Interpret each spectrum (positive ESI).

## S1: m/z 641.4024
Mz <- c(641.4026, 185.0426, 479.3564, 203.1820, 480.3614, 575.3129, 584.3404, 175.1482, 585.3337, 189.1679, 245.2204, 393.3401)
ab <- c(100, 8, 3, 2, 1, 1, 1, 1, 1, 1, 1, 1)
annotation <- c("C36H58NaO8+ precursor", "C6H10NaO5+", "C32H47O3+", NA, NA, NA, NA, "C13H19+", NA, NA, NA, "C25H45O3+")
Call: Ion formula probably C36H58NaO8+. (p = 0.88). Retention 385 s.
Structure candidates for C36H58O8 [M+Na]+, most likely first: 16% CC1(C)CCC2(C(=O)OC3OC(CO)C(O)C(O)C3O)CCC3(C)C(=CCC4C5(C)CCC(O)C(C)(C)C5CCC43C)C2C1 | 12% C=C(C)C1CCC2(C(=O)OC3OC(CO)C(O)C(O)C3O)CCC3(C)C(CCC4C5(C)CCC(O)C(C)(C)C5CCC43C)C12 | 72% not listed

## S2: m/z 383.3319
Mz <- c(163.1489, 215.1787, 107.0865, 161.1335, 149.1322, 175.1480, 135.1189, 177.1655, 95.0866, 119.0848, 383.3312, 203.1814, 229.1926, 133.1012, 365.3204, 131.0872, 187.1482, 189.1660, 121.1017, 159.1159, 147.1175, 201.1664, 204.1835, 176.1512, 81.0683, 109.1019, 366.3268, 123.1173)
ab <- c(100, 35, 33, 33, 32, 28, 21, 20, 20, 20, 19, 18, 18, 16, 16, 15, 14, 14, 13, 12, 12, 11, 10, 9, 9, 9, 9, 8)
annotation <- c("C12H19+", NA, "C8H11+", "C12H17+", NA, "C13H19+", NA, "C13H21+", "C7H11+", NA, "C27H43O+ precursor", "C15H23+", NA, "C10H13+", "C27H41+", NA, "C14H19+", NA, "C9H13+", NA, "C11H15+", NA, NA, NA, NA, "C8H13+", NA, "C9H15+")
Call: Ion C27H43O+, likely [M+H]+ of C27H42O; structure open. (p = 0.70). Retention 444 s.

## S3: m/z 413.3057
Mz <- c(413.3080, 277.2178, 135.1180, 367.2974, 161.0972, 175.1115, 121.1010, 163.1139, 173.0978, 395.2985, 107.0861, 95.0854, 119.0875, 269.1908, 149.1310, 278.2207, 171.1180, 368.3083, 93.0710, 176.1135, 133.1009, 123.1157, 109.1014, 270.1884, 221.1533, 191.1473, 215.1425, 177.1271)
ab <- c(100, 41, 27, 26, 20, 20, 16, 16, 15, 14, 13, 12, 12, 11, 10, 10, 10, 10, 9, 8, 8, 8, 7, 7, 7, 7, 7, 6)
annotation <- c("C27H41O3+ precursor", "C18H29O2+", "C10H15+", NA, "C11H13O+", NA, "C9H13+", NA, "C12H13O+", "C27H39O2+", "C8H11+", "C7H11+", NA, "C19H25O+", NA, NA, "C13H15+", "C26H40O+•", "C7H9+", NA, "C10H13+", NA, "C8H13+", NA, NA, NA, NA, NA)
Call: Ion C27H41O3+, likely [M+H]+ of C27H40O3; structure open. Likely class: Steroids and steroid derivatives. (p = 0.90). Retention 457 s.
Structure candidates for C27H40O3 [M+H]+, most likely first: 15% CC(CCCC(C)C1CCC2C3C=CC4=CC(=O)CCC4(C)C3CCC12C)C(=O)O (in silico) | 4% COC(=O)CCCCC(C)C1CCC2C3C=CC4=CC(=O)CCC4(C)C3CCC12C | 81% not listed

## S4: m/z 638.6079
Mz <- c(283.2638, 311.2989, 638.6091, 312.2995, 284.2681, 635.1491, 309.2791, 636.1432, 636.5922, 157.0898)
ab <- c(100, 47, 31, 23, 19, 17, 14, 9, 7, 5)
annotation <- c("C18H35O2+", NA, "C40H80NO4+ precursor", NA, NA, NA, "C20H37O2+", NA, NA, NA)
Call: Ion formula probably C40H80NO4+. (p = 0.85). Retention 549 s.
Structure candidates for C40H80NO4 [M]+, most likely first: 30% CCCCCCCCCCCCCCCCCC(=O)OCC[N+](C)(C)CCOC(=O)CCCCCCCCCCCCCCC | 70% not listed

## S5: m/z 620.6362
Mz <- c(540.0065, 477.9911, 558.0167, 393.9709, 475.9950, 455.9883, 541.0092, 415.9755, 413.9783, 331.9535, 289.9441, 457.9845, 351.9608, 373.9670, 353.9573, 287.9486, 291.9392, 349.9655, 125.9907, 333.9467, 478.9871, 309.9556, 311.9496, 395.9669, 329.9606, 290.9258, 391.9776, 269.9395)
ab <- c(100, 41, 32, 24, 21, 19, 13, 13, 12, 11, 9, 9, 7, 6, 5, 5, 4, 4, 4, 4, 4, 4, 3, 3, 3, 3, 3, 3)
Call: Reads as inorganic or metal-containing ion. (p = 0.80). Retention 585 s.

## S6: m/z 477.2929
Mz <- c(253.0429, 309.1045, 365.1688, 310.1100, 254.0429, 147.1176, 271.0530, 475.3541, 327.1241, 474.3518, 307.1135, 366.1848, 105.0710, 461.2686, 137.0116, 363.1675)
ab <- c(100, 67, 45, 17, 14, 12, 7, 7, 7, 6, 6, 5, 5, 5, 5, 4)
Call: By mass alone: 147.1176 C11H15+, 105.0710 C8H9+. Retention 588 s.

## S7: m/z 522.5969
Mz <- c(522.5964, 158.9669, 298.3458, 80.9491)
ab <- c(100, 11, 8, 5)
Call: Ion formula probably C36H76N+. This scan alone may not settle the call. Retention 690 s.

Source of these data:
Organism: Acinonyx jubatus
Acquired on: maXis
Run details: method: C18 UHPLC, maXis Q-TOF, positive mode; treatment: beef-only diet; extract: 50% methanol; material: feces
Dataset: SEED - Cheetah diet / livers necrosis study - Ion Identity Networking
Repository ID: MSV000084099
